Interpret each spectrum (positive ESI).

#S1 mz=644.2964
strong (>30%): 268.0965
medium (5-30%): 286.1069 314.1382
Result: Best ion formula, uncertain: C36H42N3O8+. This ion alone may not settle the call. RT 7.5 min.
Fragment ions: 314.1382 C18H20NO4+ | 286.1069 C16H16NO4+ | 268.0965 C16H14NO3+

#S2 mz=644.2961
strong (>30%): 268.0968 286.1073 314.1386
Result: Best ion formula, uncertain: C36H42N3O8+. This ion alone may not settle the call. RT 7.6 min.
Fragment ions: 314.1386 C18H20NO4+ | 286.1073 C16H16NO4+ | 268.0968 C16H14NO3+

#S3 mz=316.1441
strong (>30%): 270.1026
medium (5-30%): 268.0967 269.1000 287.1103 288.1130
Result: Precursor loses C2H4 to 288.1130, C2H6O to 270.1026. Candidate ion formulas, none certain: C20H18N3O+ (54% of fragment height). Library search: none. RT 7.5 min.

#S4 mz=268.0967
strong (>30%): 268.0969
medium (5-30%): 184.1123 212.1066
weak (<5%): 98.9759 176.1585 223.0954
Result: Ion formula C16H14NO3+; adduct and structure open. RT 8.0 min.
Possible structures for C16H15NO4 [M+H-H2O]+ (probability): Coumarin 343, O=C(O)c1cc2cc3c4c(c2oc1=O)CCCN4CCC3: 0.30 | none of these: 0.70
Fragment ions: 268.0969 precursor | 212.1066 C14H14NO+ | 184.1123 C13H14N+

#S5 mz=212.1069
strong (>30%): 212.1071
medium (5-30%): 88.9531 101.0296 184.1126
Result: Likely formula C14H13NO ([M+H]+, ion C14H14NO+). RT 7.5 min.
Fragment ions: 212.1071 precursor | 184.1126 C13H14N+

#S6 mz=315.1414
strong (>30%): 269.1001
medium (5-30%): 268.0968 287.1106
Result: Precursor loses C2H4 to 287.1106, C2H6O to 269.1001. Candidate ion formulas, none certain: C19H23O2S+ (68% of fragment height); C13H24NaO7+ (75% of fragment height). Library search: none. RT 7.6 min.

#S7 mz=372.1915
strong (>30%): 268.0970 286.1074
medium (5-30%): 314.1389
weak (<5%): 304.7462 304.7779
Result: Candidate ion formulas, none certain: C20H26N3O4+ (71% of fragment height). If right, neutral C20H25N3O4, [M+H]+. Under C20H26N3O4+: peaks explained: 314.1389 C18H20NO4+, 286.1074 C16H16NO4+, 268.0970 C16H14NO3+. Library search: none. RT 7.7 min.

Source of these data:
MS platform: Q Exactive
Study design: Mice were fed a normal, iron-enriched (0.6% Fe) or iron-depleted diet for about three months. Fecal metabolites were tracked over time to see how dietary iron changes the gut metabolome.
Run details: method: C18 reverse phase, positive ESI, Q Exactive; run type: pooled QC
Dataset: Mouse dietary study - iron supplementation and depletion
Keywords: Dietary study, iron, metals
MassIVE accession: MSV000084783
